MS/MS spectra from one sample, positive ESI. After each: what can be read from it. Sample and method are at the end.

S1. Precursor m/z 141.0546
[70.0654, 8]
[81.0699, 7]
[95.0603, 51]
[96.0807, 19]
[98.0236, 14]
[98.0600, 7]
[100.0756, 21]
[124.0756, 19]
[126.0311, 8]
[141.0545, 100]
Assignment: Fragments with one fitting formula: 98.0236 C4H4NO2+, 95.0603 C5H7N2+, 81.0699 C6H9+. RT 34 s.

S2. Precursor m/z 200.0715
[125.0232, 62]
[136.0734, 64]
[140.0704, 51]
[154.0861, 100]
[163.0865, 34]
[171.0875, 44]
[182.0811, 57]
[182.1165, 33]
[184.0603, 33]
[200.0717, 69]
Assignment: Ion formula probably C7H15NNaO2S+. Another ion of the same compound would help confirm this. Some main peaks are unassigned, so the spectrum may be mixed. RT 35 s.

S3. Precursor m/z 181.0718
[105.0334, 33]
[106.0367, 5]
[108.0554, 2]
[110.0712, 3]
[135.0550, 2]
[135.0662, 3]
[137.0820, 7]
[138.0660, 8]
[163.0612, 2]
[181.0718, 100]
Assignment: The ion is C7H9N4O2+. RT 35 s.

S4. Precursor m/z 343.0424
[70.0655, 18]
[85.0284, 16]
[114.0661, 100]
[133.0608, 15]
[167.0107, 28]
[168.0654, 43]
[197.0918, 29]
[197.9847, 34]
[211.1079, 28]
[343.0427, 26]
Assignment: Losses from the precursor: C6H8O6 to 167.0107. Fragments with one fitting formula: 114.0661 C4H8N3O+, 85.0284 C4H5O2+, 70.0655 C4H8N+. Often a marker: 70.0655 (proline immonium); isomers are possible. RT 35 s.

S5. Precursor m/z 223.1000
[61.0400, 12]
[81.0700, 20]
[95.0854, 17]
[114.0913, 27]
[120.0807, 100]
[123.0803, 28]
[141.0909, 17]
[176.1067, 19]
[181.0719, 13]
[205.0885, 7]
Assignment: Fragments with one fitting formula: 120.0807 C8H10N+, 95.0854 C7H11+, 81.0700 C6H9+. Often a marker: 120.0807 (phenylalanine immonium); isomers are possible. RT 35 s.

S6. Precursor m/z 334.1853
[60.0812, 18] C3H10N+
[85.0284, 88] C4H5O2+
[86.0964, 11] C5H12N+
[109.0648, 12] C7H9O+
[114.0662, 15]
[137.0596, 56] C8H9O2+ loss of C7H19NO5
[157.0494, 13] C7H9O4+ loss of C8H19NO3
[173.0808, 11] C8H13O4+ loss of C7H15NO3
[202.0697, 100]
[334.1854, 93] C15H28NO7+ (precursor)
Assignment: The ion is C15H28NO7+. (p = 0.99). RT 36 s.

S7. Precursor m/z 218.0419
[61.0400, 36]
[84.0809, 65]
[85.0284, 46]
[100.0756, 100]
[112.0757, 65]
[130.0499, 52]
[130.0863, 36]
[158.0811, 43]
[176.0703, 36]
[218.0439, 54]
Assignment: Fragments with one fitting formula: 130.0499 C5H8NO3+, 85.0284 C4H5O2+. RT 36 s.

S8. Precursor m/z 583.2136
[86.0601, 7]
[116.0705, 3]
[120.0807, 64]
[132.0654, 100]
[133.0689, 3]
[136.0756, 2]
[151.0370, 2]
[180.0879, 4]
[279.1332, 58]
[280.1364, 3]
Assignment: Fragments with one fitting formula: 132.0654 C5H10NO3+, 120.0807 C8H10N+, 86.0601 C4H8NO+. Often a marker: 120.0807 (phenylalanine immonium); isomers are possible. RT 37 s.

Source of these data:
Source: Homo sapiens
Instrument: Q Exactive
Study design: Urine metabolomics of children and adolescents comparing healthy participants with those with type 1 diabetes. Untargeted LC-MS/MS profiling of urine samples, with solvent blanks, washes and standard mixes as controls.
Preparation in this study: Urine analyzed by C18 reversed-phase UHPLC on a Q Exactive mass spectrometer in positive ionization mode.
Material: urine
Method: C18 RP-UHPLC positive mode, Q Exactive
Clinical group: type 1 diabetes
Title: SEED Grants - - Urine
